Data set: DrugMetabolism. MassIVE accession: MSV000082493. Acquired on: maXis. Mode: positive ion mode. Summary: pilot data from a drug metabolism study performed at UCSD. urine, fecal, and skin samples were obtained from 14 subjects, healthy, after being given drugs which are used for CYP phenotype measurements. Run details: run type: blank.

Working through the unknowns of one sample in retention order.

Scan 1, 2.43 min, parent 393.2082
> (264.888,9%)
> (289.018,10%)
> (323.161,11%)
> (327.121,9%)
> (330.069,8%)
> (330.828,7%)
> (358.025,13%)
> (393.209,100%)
Tentative composition C16H34NaO9+. Another ion of the same compound would help confirm this.

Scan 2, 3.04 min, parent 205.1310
> (143.994,4%)
> (148.919,2%)
> (176.142,4%)
> (178.120,25%) C9H17NNaO+
> (179.126,12%)
> (203.239,4%)
> (205.131,100%) precursor
Ion formula C10H18N2NaO+; adduct and structure open. A better scan would help confirm this.

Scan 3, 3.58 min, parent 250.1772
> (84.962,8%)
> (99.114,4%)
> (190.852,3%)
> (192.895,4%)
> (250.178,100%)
Tentative composition C15H24NO2+. A better scan would help confirm this.

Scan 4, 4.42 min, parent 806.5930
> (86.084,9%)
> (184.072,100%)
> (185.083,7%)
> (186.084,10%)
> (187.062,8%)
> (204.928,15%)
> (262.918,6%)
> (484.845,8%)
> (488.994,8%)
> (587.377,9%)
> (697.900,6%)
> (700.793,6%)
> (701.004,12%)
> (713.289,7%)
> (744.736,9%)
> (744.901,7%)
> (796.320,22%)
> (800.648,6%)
Probably PC 35:1;O2, C43H84NO10P, as [M+H]+.

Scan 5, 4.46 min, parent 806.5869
> (184.074,100%)
> (351.161,8%)
> (384.240,7%)
> (426.204,6%)
> (458.805,5%)
> (496.332,6%)
> (569.104,6%)
> (570.457,6%) C33H65NO4P+
> (577.199,6%)
> (608.784,10%)
> (624.685,8%)
> (644.028,9%)
> (649.631,6%)
> (666.810,8%)
> (725.856,10%)
> (793.757,5%)
> (803.066,7%)
> (804.598,6%)
A weak lead: PC 35:1;O2, C43H84NO10P, [M+H]+. A better scan would help confirm this.

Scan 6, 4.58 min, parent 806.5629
> (160.174,6%)
> (184.074,66%)
> (306.983,6%)
> (365.139,5%)
> (466.203,5%)
> (570.352,5%) C30H53NO7P+
> (597.009,5%)
> (720.955,6%)
> (745.486,9%)
> (759.018,6%)
> (764.779,9%)
> (766.975,6%)
> (768.891,8%)
> (776.170,5%)
> (793.931,7%)
> (804.545,7%)
> (805.012,6%)
> (806.573,100%) precursor
Tentative composition C46H81NO8P+.

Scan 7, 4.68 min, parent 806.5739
> (82.027,6%) C4H4NO+
> (86.097,5%) C5H12N+
> (184.072,100%)
> (236.242,6%)
> (253.073,7%)
> (471.141,4%)
> (532.849,8%)
> (550.321,5%)
> (610.583,4%)
> (620.466,4%) C33H67NO7P+
> (624.452,5%)
> (641.591,7%)
> (650.798,4%)
> (680.828,7%)
> (744.916,4%)
> (770.104,6%)
> (804.544,9%)
> (806.574,65%) precursor
Tentative composition C46H81NO8P+. Class: Glycerophospholipids.

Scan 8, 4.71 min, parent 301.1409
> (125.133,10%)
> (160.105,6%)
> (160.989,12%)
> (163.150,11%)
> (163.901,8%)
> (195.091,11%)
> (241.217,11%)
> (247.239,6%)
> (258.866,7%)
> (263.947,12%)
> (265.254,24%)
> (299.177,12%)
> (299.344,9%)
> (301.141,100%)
Tentative composition C16H22NaO4+. A better scan would help confirm this.

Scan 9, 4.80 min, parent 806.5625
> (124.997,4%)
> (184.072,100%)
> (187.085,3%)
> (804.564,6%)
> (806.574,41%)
Likely formula C46H80NO8P ([M+H]+, ion C46H81NO8P+). Class: Glycerophospholipids.

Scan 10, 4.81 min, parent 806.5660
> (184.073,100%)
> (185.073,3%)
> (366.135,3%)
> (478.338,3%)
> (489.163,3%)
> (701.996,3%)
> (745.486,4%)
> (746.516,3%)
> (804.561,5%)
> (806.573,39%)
Likely formula C46H80NO8P ([M+H]+, ion C46H81NO8P+).

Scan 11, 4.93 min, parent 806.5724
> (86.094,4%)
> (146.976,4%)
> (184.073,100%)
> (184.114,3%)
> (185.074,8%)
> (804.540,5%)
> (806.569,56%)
Likely formula C46H80NO8P ([M+H]+, ion C46H81NO8P+).

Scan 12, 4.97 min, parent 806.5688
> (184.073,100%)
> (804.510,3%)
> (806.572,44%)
Likely formula C46H80NO8P ([M+H]+, ion C46H81NO8P+). Class: Glycerophospholipids.

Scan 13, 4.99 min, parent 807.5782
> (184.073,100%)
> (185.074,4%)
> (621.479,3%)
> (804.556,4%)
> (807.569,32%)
A weak lead: PC 38:6, C46H80NO8P, [M+H]+. The selected precursor is its M+1 isotope peak.

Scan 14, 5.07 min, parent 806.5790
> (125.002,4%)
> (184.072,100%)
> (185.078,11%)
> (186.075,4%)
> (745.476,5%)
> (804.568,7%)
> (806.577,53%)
Tentative composition C45H86KNO6P+. Another ion of the same compound would help confirm this.

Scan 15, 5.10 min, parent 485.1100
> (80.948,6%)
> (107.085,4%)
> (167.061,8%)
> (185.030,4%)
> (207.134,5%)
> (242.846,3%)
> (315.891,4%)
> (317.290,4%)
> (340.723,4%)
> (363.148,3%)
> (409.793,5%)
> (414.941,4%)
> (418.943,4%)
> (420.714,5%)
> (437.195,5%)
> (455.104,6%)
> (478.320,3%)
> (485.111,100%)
Tentative composition C23H21F3N2NaO3S+. Another ion of the same compound would help confirm this.

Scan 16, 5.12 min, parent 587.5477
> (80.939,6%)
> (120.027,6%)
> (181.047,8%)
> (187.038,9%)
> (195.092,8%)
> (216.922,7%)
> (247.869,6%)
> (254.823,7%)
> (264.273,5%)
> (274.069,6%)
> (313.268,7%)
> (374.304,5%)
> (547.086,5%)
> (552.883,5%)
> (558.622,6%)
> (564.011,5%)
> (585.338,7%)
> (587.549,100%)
Tentative composition C36H72N2NaO2+. Another ion of the same compound would help confirm this.

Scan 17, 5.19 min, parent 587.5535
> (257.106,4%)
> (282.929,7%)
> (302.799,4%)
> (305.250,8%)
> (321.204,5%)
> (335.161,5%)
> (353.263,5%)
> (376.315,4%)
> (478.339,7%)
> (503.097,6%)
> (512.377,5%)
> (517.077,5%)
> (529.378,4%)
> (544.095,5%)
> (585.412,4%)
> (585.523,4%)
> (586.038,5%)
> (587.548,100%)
Tentative composition C36H72N2NaO2+. Another ion of the same compound would help confirm this.

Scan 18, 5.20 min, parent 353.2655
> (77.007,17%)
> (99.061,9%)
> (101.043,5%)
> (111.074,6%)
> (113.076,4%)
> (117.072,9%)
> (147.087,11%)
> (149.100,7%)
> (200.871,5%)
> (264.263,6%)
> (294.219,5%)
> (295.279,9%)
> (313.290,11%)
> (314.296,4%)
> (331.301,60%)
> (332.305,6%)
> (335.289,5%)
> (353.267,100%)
Tentative composition C19H38NaO4+. Another ion of the same compound would help confirm this.

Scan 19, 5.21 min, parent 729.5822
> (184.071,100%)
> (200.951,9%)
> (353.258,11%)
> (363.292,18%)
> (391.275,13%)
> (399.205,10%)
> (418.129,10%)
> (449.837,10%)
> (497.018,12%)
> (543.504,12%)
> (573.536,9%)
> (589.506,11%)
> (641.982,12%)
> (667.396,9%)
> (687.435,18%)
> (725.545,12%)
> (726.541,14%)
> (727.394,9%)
Tentative composition C41H82N2O6P+. A better scan would help confirm this.

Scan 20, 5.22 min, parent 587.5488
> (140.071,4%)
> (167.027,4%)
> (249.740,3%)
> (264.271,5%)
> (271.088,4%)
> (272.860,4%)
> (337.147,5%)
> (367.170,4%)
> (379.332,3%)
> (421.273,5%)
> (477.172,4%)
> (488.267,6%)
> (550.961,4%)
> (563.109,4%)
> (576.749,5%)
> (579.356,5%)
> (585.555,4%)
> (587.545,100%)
Ion formula C36H72N2NaO2+; adduct and structure open. Another ion of the same compound would help confirm this.

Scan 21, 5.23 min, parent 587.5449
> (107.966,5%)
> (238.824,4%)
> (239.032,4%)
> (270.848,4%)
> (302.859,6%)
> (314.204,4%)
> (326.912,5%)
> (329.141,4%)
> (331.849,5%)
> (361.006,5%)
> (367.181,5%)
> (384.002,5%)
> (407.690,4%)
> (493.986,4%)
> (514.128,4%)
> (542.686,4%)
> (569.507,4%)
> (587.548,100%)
Tentative composition C36H72N2NaO2+. Another ion of the same compound would help confirm this.

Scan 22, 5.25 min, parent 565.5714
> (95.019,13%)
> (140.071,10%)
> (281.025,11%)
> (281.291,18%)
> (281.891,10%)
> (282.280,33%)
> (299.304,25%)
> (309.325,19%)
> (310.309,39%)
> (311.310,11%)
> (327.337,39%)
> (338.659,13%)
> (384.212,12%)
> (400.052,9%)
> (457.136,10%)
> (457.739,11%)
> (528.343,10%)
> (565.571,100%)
Fragments with one fitting formula: 140.071 C7H10NO2+. Tentative formulas, best first: C36H73N2O2+ (45% of fragment height).

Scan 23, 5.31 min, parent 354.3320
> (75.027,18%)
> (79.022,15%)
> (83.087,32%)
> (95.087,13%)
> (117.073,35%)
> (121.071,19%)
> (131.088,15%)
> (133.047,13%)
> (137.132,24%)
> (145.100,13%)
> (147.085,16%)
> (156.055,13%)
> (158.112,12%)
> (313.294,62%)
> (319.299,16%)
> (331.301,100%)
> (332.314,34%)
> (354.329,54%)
Fragments with one fitting formula: 137.132 C10H17+, 95.087 C7H11+.

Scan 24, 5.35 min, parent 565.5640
> (197.819,6%)
> (233.093,7%)
> (234.926,7%)
> (270.981,6%)
> (281.295,13%) C18H37N2+
> (282.279,43%) C18H36NO+
> (283.283,14%)
> (284.290,15%)
> (299.304,34%) C18H39N2O+
> (309.334,8%)
> (310.311,51%) C20H40NO+
> (311.316,12%)
> (327.338,13%) C20H43N2O+
> (328.348,6%)
> (398.831,7%)
> (414.797,6%)
> (562.501,6%)
> (565.571,100%) precursor
Tentatively N-[2-(hexadecanoylamino)ethyl]octadecanamide, CCCCCCCCCCCCCCCCCC(=O)NCCNC(=O)CCCCCCCCCCCCCCC or a related isomer (C36H72N2O2, [M+H]+). A better scan would help confirm this.
Candidates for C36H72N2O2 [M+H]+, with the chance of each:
- N-[2-(hexadecanoylamino)ethyl]octadecanamide, CCCCCCCCCCCCCCCCCC(=O)NCCNC(=O)CCCCCCCCCCCCCCC 0.68
- something else 0.32

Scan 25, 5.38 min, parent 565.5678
> (142.977,9%)
> (158.964,7%)
> (193.079,6%)
> (201.954,6%)
> (281.295,8%) C18H37N2+
> (282.275,53%) C18H36NO+
> (282.811,7%)
> (283.292,6%)
> (284.286,6%)
> (299.307,63%) C18H39N2O+
> (309.327,14%) C20H41N2+
> (310.305,81%)
> (311.308,7%)
> (323.262,6%)
> (327.336,15%) C20H43N2O+
> (328.343,16%)
> (459.694,6%)
> (565.568,100%) precursor
Tentative composition C36H73N2O2+.
Candidates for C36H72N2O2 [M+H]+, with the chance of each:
- N-[2-(hexadecanoylamino)ethyl]octadecanamide, CCCCCCCCCCCCCCCCCC(=O)NCCNC(=O)CCCCCCCCCCCCCCC 0.38
- N-[4-(hexadecanoylamino)butyl]hexadecanamide, CCCCCCCCCCCCCCCC(=O)NCCCCNC(=O)CCCCCCCCCCCCCCC 0.03
- something else 0.59
